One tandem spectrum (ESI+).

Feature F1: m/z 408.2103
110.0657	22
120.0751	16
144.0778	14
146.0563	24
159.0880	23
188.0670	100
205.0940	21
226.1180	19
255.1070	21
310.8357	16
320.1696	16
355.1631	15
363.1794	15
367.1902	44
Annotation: Tentative composition C18H31N3NaO6+. This ion alone may not settle the call. tR 3.3 min.
Fragment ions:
120.0751 C3H10N3O2+
159.0880 C8H12N2Na+
205.0940 C9H14N2NaO2+

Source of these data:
Organism: Homo sapiens
Mass spectrometer: maXis
Run details: extract: ethyl acetate and methanol; method: Bruker maXis Impact II, C18 reversed-phase LC-MS/MS; clinical group: cystic fibrosis; material: sputum
Study: Longitudinal CF Sputum Samples
Accession: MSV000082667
